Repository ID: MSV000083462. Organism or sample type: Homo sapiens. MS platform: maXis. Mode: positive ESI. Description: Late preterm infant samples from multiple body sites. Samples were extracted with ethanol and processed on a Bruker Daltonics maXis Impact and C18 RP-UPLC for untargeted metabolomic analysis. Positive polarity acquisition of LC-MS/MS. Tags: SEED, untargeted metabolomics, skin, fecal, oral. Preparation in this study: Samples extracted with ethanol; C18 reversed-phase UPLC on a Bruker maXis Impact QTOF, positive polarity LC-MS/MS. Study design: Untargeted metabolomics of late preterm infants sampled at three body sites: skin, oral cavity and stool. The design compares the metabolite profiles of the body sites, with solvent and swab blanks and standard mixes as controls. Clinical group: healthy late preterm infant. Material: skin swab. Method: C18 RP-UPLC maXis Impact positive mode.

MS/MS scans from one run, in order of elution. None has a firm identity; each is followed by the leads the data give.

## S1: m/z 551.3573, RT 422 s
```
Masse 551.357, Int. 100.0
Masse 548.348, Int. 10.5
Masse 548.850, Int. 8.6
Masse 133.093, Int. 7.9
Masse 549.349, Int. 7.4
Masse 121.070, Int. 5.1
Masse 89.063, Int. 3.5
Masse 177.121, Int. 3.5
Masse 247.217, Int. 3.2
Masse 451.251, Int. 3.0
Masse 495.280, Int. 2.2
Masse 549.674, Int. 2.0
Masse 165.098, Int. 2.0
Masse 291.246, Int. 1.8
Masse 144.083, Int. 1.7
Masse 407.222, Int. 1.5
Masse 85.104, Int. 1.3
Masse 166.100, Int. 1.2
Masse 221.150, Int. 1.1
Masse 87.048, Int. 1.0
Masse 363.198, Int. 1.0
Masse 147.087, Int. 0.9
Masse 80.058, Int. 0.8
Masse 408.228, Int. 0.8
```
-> Tentative composition C29H52NaO8+. This ion alone may not settle the call.

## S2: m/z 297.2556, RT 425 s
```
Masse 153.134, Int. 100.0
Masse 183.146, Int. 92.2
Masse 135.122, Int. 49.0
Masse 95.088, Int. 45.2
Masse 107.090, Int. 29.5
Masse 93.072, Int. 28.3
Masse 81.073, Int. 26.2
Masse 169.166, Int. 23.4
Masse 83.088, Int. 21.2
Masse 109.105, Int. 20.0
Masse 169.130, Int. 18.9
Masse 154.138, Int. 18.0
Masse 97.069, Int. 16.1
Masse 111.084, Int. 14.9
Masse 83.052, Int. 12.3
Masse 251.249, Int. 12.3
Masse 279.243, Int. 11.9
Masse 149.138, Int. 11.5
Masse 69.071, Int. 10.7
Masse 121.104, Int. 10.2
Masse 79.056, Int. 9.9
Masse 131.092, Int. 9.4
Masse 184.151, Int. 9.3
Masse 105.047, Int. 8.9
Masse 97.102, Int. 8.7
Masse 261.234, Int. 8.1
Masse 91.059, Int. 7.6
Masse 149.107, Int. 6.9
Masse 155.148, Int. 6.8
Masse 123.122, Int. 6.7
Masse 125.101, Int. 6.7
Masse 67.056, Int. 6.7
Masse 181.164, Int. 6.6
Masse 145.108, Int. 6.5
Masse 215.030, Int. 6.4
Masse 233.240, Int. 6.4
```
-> Losses from the precursor: H2O to 279.243, CH2O2 to 251.249. Low-mass fragments fit 97.102 C7H13+, 79.056 C6H7+, 69.071 C5H9+, 67.056 C5H7+.

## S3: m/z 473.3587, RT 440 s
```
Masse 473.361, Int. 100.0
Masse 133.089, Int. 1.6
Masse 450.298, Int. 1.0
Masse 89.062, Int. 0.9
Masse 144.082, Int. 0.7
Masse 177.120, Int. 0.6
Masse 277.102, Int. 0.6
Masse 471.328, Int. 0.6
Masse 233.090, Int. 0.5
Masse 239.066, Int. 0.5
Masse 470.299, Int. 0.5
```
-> Tentative composition C30H49O4+. This scan alone may not settle the call.

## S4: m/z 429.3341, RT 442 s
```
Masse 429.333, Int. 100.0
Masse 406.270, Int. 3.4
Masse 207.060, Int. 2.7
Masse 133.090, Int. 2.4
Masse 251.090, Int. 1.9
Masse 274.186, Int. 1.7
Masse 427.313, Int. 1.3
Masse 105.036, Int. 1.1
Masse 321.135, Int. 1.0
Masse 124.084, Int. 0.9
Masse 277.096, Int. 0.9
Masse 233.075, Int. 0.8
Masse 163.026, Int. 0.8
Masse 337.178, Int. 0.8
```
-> Tentative composition C23H45N2O5+. This ion alone may not settle the call.

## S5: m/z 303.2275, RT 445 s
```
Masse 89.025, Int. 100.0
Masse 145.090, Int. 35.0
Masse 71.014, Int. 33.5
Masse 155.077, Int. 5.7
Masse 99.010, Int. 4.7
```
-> Low-mass fragments fit 71.014 C3H3O2+. Tentative formulas, best first: C15H31N2O4+ (83% of fragment height).

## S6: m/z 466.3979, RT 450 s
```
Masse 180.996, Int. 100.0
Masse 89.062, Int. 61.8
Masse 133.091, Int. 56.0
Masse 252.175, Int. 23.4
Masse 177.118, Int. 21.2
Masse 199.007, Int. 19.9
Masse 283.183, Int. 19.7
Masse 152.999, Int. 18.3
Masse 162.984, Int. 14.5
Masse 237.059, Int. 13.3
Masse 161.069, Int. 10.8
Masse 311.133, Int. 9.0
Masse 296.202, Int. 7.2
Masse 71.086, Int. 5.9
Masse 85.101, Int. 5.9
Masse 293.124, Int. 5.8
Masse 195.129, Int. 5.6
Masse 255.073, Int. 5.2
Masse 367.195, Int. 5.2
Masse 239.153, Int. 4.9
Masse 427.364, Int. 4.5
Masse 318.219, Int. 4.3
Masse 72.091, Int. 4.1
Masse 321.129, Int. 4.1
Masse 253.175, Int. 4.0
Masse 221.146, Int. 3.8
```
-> Low-mass fragments fit 89.062 C4H9O2+, 85.101 C6H13+, 71.086 C5H11+. Often a marker: 89.062 (polyethylene glycol unit); isomers are possible.

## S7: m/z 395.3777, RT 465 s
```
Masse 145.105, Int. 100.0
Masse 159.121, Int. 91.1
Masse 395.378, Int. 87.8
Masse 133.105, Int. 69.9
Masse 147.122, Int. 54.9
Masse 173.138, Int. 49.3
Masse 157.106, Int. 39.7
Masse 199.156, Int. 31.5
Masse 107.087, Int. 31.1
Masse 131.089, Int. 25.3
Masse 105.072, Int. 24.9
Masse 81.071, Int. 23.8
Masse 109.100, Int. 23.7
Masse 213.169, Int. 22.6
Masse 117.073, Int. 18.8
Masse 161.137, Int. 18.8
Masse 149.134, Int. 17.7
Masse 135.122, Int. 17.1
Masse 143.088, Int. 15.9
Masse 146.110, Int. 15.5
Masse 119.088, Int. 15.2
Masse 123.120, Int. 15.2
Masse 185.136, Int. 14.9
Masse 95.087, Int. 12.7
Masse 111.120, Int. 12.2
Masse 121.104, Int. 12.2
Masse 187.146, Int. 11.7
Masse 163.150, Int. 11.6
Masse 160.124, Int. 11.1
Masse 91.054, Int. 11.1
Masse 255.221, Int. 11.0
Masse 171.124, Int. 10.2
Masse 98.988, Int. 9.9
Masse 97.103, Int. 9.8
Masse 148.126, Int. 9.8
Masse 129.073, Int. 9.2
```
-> Low-mass fragments fit 163.150 C12H19+, 149.134 C11H17+, 107.087 C8H11+, 97.103 C7H13+, 95.087 C7H11+, 81.071 C6H9+.

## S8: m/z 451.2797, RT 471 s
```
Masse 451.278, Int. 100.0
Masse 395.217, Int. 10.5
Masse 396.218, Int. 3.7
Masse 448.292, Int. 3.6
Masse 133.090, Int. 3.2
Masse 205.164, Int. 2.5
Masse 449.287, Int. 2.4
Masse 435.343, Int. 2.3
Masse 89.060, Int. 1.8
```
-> Tentative composition C27H40NaO4+. This ion alone may not settle the call.

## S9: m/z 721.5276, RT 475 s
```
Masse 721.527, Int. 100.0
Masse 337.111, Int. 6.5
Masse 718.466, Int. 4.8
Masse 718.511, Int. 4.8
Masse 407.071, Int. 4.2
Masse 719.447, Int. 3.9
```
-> Tentative composition C40H74NaO9+. This ion alone may not settle the call.

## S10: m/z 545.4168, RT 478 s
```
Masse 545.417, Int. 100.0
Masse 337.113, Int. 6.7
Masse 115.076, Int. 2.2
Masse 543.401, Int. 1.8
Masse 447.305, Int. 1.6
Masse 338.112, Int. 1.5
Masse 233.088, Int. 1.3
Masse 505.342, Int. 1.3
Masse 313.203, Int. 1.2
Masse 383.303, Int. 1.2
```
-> Tentative composition C32H58NaO5+. This ion alone may not settle the call.

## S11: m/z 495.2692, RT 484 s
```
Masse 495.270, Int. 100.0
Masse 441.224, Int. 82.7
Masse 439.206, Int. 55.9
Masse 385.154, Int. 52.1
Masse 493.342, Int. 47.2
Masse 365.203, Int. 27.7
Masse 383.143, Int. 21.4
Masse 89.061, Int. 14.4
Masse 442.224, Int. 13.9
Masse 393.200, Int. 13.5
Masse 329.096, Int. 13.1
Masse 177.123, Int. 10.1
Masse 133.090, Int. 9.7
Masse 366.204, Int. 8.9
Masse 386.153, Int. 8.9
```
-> C30H40O4P+; most likely C30H39O4P as [M+H]+. No structure assigned. This scan alone may not settle the call. Confidence 0.74.
Annotated peaks: 495.270 C30H40O4P+ (precursor) | 441.224 C26H34O4P+ (C4H6 lost) | 439.206 C26H32O4P+ (C4H8 lost) | 385.154 C22H26O4P+ | 383.143 C22H24O4P+ | 329.096 C18H18O4P+
Candidates for C30H39O4P [M+H]+, with the chance of each: tris(4-tert-butylphenyl) phosphate, CC(C)(C)c1ccc(OP(=O)(Oc2ccc(C(C)(C)C)cc2)Oc2ccc(C(C)(C)C)cc2)cc1 (0.33) | tris[4-(2-methylpropyl)phenyl] phosphate, CC(C)Cc1ccc(OP(=O)(Oc2ccc(CC(C)C)cc2)Oc2ccc(CC(C)C)cc2)cc1 (0.10) | other (0.57)

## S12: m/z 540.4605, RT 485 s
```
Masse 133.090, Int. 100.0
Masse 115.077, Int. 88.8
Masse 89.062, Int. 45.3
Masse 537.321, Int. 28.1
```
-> Tentative composition C32H62NO5+. This scan alone may not settle the call. Confidence 0.68.
Annotated peaks: 115.077 C6H11O2+

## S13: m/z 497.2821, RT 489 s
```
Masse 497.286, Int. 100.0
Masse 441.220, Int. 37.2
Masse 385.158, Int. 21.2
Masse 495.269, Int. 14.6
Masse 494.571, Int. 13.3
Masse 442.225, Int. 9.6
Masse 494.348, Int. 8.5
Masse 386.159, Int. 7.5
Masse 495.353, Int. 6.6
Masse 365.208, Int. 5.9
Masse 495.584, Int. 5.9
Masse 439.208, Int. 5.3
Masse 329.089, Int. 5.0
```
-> [M+Na]+ of C28H43O4P; best candidate, uncertain: bis(2,4-ditert-butylphenyl) hydrogen phosphate, CC(C)(C)c1ccc(OP(=O)(O)Oc2ccc(C(C)(C)C)cc2C(C)(C)C)c(C(C)(C)C)c1. This ion alone may not settle the call. Confidence 0.53.
Annotated peaks: 497.286 C28H43NaO4P+ (precursor) | 441.220 C24H35NaO4P+ (C4H8 lost) | 385.158 C20H27NaO4P+ | 329.089 C16H19NaO4P+

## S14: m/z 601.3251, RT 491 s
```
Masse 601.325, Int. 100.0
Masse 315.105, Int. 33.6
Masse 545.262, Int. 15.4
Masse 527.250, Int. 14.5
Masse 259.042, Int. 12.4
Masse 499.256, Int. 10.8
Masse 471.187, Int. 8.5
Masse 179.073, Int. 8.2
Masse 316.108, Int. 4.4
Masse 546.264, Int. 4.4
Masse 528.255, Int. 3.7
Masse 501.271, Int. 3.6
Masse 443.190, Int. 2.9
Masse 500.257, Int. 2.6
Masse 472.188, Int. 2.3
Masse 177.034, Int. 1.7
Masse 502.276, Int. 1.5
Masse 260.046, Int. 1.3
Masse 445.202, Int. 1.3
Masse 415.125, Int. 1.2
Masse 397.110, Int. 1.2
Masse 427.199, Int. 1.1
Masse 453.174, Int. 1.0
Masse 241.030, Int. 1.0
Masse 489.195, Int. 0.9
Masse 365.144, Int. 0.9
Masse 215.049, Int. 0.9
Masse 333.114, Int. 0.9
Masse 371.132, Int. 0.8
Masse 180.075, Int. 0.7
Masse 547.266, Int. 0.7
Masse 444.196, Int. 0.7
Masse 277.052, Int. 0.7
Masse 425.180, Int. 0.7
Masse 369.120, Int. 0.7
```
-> Losses from the precursor: C4H8 to 545.262. Tentative formulas, best first: C30H49O12+ (94% of fragment height).

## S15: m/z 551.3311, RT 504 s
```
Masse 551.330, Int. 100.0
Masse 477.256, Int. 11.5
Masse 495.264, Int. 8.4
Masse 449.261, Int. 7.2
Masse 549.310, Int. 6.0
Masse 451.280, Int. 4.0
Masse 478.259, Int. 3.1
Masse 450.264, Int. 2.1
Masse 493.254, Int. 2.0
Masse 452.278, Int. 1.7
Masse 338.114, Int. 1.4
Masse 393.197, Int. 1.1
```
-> Tentative composition C33H44FN2O4+. This scan alone may not settle the call. Confidence 0.71.
Annotated peaks: 551.330 C33H44FN2O4+ (precursor) | 495.264 C29H36FN2O4+ (C4H8 lost) | 493.254 C29H34FN2O4+ (C4H10 lost) | 477.256 C29H34FN2O3+ (C4H10O lost) | 393.197 C24H26FN2O2+
Candidates for C33H43FN2O4 [M+H]+, with the chance of each: Cc1nc2c(cc(C3CCC(C)(C)CC3)n2C)c(-c2cc(F)c3c(c2C)CCCO3)c1C(OC(C)(C)C)C(=O)O (0.27) | other (0.73)
